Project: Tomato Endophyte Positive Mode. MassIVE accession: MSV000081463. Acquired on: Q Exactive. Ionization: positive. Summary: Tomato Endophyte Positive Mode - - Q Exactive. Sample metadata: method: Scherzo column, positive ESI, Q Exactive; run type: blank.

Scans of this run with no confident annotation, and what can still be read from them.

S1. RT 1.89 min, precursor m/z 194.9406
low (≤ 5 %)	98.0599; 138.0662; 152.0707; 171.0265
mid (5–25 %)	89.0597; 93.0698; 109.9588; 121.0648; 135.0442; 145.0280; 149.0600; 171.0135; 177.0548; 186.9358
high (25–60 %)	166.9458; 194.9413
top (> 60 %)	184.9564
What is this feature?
Mass differences fit CO to 166.9458.

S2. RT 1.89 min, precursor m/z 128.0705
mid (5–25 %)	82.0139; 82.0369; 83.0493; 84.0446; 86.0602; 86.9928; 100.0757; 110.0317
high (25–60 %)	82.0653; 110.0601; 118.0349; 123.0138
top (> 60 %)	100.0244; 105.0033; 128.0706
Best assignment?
Ion formula C6H10NO2+; adduct and structure open.

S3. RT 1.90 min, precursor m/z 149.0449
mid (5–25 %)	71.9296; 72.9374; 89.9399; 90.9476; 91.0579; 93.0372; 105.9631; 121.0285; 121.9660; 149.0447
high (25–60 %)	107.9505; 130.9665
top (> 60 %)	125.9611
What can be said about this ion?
Tentative composition C5H9O5+. This scan alone may not settle the call. Much of the strong signal is not assigned to this ion.

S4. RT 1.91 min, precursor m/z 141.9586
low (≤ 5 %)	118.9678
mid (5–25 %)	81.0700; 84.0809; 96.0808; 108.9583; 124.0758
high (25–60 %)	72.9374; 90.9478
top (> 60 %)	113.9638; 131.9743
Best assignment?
Reads as inorganic or metal-containing ion.

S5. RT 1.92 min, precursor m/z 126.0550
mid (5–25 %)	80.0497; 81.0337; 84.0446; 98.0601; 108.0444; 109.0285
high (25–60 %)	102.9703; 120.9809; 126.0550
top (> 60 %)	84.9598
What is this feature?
C6H8NO2+; most likely C6H7NO2 as [M+H]+. No structure assigned. Much of the strong signal is not assigned to this ion.

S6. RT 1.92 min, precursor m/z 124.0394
low (≤ 5 %)	79.0546; 81.0575; 81.0701; 82.0653; 94.0287 [C5H4NO+ loss of CH2O]; 96.0525; 97.0078; 106.0651; 109.0523
mid (5–25 %)	80.0497 [C5H6N+ loss of CO2]; 96.0445 [C5H6NO+ loss of CO]; 96.0809; 112.0394
top (> 60 %)	124.0394 [precursor]
What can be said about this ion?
C6H6NO2+; most likely C6H5NO2 as [M+H]+. No structure assigned. This scan alone may not settle the call.
Candidates for C6H5NO2 [M+H]+, with the chance of each: nicotinic acid, O=C(O)c1cccnc1 41%; Isonicotinic acid, O=C(O)c1ccncc1 4%; other 55%

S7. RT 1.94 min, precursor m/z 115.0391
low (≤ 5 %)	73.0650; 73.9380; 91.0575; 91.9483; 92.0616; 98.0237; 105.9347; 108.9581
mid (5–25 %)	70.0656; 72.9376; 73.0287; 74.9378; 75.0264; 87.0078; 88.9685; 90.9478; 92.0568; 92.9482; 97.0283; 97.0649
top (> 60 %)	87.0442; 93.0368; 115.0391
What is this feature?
Ion formula C5H7O3+; adduct and structure open.

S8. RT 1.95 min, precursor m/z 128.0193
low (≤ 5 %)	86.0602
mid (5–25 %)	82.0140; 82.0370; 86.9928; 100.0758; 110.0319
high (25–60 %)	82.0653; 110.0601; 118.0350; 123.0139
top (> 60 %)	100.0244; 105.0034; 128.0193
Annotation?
Probably not a sample metabolite as such: magnesium adduct ion, MgC3H6NO3+.

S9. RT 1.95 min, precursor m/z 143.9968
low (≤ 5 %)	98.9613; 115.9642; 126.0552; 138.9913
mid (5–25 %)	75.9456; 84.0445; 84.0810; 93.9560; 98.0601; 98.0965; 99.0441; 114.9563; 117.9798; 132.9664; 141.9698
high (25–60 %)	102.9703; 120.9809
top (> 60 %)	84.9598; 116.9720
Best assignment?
Probably not a sample metabolite as such: calcium adduct ion, CaC4H5N2Na+. This scan alone may not settle the call.

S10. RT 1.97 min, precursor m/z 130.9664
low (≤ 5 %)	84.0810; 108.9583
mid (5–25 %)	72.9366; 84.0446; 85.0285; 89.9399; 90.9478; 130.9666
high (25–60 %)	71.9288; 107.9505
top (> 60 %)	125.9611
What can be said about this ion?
Reads as inorganic or metal-containing ion.

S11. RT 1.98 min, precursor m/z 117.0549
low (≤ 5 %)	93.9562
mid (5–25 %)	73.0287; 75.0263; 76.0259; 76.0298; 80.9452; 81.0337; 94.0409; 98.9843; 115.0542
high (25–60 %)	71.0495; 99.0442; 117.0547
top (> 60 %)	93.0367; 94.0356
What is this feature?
C5H9O3+; most likely C5H8O3 as [M+H]+. No structure assigned.

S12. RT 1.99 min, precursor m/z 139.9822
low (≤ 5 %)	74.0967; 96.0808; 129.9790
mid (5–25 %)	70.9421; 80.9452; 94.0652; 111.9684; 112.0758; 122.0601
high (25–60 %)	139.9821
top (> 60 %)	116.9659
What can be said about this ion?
Reads as inorganic or metal-containing ion.

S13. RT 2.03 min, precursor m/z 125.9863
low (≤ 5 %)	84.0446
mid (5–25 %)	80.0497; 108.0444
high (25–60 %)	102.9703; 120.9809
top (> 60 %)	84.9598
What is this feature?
Probably not a sample metabolite as such: calcium adduct ion, CaC3H4NO2+.

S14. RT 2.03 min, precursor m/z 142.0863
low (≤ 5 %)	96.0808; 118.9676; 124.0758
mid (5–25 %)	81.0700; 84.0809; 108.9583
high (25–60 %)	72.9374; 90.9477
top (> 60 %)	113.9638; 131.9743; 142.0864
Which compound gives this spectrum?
Tentative composition C7H12NO2+. Much of the strong signal is not assigned to this ion.

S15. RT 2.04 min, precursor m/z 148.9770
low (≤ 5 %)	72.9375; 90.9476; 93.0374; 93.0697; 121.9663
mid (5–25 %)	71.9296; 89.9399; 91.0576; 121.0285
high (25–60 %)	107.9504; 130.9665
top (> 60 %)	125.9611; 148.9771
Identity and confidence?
Probably not a sample metabolite as such: iron adduct ion, FeC2H7NO3+.
